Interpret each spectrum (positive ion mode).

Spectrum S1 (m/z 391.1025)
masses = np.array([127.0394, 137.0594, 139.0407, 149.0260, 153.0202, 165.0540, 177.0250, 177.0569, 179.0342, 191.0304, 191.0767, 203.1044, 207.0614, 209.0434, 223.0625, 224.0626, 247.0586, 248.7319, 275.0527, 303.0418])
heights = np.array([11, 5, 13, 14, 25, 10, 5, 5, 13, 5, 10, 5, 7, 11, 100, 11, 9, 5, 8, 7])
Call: Likely formula C19H18O9 ([M+H]+, ion C19H19O9+). A better scan would help confirm this. (p = 0.86). Retention 2.9 min.
Peak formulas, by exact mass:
- 127.0394 C6H7O3+
- 139.0407 C7H7O3+
- 153.0202 C7H5O4+
- 177.0569 C10H9O3+
- 223.0625 C11H11O5+ (loss of C8H8O4)

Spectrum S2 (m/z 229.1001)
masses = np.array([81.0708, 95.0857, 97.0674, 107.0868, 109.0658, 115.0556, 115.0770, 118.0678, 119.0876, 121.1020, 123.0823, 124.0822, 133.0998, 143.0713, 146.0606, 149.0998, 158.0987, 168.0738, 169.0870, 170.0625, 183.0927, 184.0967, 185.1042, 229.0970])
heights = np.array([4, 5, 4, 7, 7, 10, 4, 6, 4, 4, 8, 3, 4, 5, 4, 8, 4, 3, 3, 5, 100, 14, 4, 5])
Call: Small ions: 115.0556 C9H7+, 107.0868 C8H11+. Retention 3.0 min.

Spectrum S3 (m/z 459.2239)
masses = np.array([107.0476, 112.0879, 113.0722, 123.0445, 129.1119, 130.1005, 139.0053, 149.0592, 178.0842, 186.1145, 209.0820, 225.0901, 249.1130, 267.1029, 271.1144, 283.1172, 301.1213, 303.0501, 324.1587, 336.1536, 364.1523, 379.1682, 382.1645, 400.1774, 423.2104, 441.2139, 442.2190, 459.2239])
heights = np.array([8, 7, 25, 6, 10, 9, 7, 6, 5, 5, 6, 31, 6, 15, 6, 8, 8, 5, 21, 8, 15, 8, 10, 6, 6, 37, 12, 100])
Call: Precursor loses H2O to 441.2139. Small ions: 113.0722 C5H9N2O+. Candidate ion formulas, none certain: C21H32N4NaO6+ (79% of fragment height). Retention 3.5 min.

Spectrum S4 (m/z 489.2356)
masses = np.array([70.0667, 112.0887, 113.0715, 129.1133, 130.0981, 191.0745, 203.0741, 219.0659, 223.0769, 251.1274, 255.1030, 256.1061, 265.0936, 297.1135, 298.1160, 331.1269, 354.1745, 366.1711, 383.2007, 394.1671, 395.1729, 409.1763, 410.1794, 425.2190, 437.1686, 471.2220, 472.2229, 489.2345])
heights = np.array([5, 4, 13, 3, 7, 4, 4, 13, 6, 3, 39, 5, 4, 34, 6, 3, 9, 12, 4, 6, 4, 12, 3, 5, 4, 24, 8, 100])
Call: Small ions: 130.0981 C5H12N3O+, 113.0715 C5H9N2O+, 70.0667 C4H8N+. Retention 3.6 min.

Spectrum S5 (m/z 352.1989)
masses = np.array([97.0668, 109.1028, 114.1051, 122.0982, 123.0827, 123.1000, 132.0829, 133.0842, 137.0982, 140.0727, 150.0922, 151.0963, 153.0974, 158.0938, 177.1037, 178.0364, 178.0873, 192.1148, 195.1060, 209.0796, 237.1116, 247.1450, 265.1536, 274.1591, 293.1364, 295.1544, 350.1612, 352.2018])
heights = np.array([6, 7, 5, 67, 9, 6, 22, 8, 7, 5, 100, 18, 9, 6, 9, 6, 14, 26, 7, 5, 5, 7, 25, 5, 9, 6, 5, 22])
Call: Small ions: 132.0829 C9H10N+, 122.0982 C8H12N+, 109.1028 C8H13+. Retention 3.6 min.

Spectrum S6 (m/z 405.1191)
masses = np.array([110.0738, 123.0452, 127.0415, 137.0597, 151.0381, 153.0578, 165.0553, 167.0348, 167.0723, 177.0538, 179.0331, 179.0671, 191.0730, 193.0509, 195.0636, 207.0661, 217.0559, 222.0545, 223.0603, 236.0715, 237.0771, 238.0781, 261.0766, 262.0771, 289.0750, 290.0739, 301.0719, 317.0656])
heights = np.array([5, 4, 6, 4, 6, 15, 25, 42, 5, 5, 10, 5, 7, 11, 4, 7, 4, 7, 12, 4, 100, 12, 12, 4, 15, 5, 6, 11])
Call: Likely formula C20H20O9 ([M+H]+, ion C20H21O9+). (p = 0.89). Retention 3.7 min.
Peak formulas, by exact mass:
- 165.0553 C9H9O3+
- 167.0348 C8H7O4+
- 167.0723 C9H11O3+
- 191.0730 C11H11O3+
- 193.0509 C10H9O4+
- 207.0661 C11H11O4+ (loss of C9H10O5)
- 237.0771 C12H13O5+ (loss of C8H8O4)
- 261.0766 C14H13O5+ (loss of C6H8O4)
- 289.0750 C15H13O6+ (loss of C5H8O3)
- 301.0719 C16H13O6+ (loss of C4H8O3)

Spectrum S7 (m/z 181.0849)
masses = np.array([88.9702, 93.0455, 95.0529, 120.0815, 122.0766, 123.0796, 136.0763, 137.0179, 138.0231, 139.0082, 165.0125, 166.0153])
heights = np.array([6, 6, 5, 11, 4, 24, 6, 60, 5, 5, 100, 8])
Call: Not annotated. Retention 3.7 min.

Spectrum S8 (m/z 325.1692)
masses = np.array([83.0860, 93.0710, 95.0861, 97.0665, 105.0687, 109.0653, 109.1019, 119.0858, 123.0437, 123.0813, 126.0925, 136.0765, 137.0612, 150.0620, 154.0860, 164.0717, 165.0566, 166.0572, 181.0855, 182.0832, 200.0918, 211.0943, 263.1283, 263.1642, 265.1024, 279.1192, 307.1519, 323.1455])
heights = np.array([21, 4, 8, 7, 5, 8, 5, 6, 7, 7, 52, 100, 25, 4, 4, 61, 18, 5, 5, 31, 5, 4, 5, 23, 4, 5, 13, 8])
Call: Small ions: 119.0858 C9H11+, 109.1019 C8H13+, 97.0665 C6H9O+, 95.0861 C7H11+, 83.0860 C6H11+. Candidate ion formulas, none certain: C17H26ClN2O2+ (75% of fragment height). Retention 3.8 min.

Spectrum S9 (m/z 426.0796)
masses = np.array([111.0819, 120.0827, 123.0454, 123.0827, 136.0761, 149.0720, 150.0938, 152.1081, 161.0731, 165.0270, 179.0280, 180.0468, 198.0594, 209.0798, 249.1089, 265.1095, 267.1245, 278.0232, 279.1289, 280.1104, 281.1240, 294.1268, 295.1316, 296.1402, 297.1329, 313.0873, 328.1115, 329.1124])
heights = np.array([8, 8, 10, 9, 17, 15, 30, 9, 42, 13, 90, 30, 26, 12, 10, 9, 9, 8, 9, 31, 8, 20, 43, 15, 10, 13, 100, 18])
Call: Likely formula C17H19N3O6S2 ([M+H]+, ion C17H20N3O6S2+). (p = 0.91). Retention 3.8 min.
Peak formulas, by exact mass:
- 111.0819 C7H11O+
- 120.0827 C8H10N+
- 136.0761 C8H10NO+
- 149.0720 C8H9N2O+
- 152.1081 C9H14NO+
- 161.0731 C9H9N2O+
- 179.0280 C8H7N2OS+
- 198.0594 C9H12NO2S+
- 265.1095 C14H17O5+ (loss of C3H3N3OS2)
- 267.1245 C14H19O5+ (loss of C3HN3OS2)
- 280.1104 C16H14N3O2+ (loss of CH6O4S2)
- 295.1316 C14H19N2O5+ (loss of C3HNOS2)
- 313.0873 C13H17N2O5S+ (loss of C4H3NOS)

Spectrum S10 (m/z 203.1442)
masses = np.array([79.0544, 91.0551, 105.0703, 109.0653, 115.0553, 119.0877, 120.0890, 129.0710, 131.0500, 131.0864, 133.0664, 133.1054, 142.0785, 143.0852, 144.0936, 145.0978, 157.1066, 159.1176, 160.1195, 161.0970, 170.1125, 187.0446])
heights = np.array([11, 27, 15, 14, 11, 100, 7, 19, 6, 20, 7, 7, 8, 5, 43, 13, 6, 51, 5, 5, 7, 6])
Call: Composition C14H19O+; not identified further. (p = 0.99). Retention 3.8 min.
Peak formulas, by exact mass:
- 79.0544 C6H7+ (loss of C8H12O)
- 91.0551 C7H7+ (loss of C7H12O)
- 105.0703 C8H9+ (loss of C6H10O)
- 109.0653 C7H9O+ (loss of C7H10)
- 115.0553 C9H7+ (loss of C5H12O)
- 129.0710 C10H9+ (loss of C4H10O)
- 131.0500 C9H7O+ (loss of C5H12)
- 131.0864 C10H11+ (loss of C4H8O)
- 133.0664 C9H9O+ (loss of C5H10)
- 144.0936 C11H12+•
- 159.1176 C12H15+ (loss of C2H4O)
- 161.0970 C11H13O+ (loss of C3H6)

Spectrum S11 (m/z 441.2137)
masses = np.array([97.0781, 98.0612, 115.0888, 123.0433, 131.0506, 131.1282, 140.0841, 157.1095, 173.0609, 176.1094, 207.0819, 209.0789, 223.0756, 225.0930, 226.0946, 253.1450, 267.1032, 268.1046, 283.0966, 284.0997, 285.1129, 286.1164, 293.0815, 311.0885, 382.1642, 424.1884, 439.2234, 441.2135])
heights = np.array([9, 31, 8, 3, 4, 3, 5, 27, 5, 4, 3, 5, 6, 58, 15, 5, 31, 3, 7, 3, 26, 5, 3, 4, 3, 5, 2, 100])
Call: Small ions: 157.1095 C6H13N4O+, 98.0612 C5H8NO+. Retention 3.9 min.

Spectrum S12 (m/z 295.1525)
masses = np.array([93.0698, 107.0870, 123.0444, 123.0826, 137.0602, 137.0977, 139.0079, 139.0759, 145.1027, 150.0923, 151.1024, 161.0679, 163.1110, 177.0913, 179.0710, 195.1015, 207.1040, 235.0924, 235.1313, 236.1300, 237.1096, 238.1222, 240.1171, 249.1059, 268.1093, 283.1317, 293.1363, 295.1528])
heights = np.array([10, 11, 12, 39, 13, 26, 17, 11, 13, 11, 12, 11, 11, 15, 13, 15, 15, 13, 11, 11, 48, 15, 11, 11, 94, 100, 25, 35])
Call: Ion formula probably C12H19N6O3+. This spectrum alone may not be enough to confirm it. Retention 3.9 min.

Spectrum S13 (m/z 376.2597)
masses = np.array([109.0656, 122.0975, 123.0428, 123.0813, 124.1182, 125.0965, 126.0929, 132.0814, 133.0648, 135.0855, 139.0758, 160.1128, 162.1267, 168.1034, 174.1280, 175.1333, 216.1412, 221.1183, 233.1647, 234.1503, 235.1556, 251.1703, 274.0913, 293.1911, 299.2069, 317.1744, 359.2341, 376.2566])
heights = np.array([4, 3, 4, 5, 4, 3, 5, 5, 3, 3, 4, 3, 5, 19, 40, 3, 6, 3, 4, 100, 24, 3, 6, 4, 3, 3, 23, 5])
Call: Likely formula C21H33N3O3 ([M+H]+, ion C21H34N3O3+). (p = 0.90). Retention 4.3 min.
Peak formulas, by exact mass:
- 126.0929 C7H12NO+
- 132.0814 C9H10N+
- 168.1034 C9H14NO2+
- 216.1412 C14H18NO+ (loss of C7H16N2O2)
- 234.1503 C14H20NO2+ (loss of C7H14N2O)
- 359.2341 C21H31N2O3+ (loss of NH3)

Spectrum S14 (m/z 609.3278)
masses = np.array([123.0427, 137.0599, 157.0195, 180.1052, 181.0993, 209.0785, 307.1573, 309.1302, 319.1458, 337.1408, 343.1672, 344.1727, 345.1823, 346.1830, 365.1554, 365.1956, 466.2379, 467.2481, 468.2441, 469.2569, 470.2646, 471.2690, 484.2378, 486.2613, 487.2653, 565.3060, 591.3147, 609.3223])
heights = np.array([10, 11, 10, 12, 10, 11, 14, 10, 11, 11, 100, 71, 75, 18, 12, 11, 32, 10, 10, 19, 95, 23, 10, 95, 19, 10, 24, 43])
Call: Ion formula probably C33H45N4O7+. (p = 0.59). Retention 4.3 min.
Peak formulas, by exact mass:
- 181.0993 C9H13N2O2+
- 309.1302 C23H17O+
- 319.1458 C20H19N2O2+
- 337.1408 C16H21N2O6+
- 343.1672 C19H23N2O4+
- 344.1727 C16H26NO7+
- 345.1823 C19H25N2O4+
- 365.1956 C18H27N3O5+•
- 466.2379 C26H32N3O5+ (loss of C7H13NO2)
- 467.2481 C28H35O6+ (loss of C5H10N4O)
- 484.2378 C27H34NO7+ (loss of C6H11N3)
- 486.2613 C26H36N3O6+ (loss of C7H9NO)
- 565.3060 C31H41N4O6+ (loss of C2H4O)

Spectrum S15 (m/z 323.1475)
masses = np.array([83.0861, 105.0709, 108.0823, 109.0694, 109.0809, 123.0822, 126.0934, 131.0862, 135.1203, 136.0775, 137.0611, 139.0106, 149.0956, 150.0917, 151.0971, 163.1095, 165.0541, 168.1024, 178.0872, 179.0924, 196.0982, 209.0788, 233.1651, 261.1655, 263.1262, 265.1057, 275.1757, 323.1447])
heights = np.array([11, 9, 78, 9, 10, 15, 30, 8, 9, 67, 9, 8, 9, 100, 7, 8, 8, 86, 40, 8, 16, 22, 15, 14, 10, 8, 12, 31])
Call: Ion formula probably C15H24NaO6+. This spectrum alone may not be enough to confirm it. Some main peaks are unassigned, so the spectrum may be mixed. Retention 4.4 min.

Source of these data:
Organism listed for the study: Homo sapiens
MS platform: maXis
Sample: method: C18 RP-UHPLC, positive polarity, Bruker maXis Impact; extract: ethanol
Study: CIAO C18-LC-MS/MS Positive Polarity
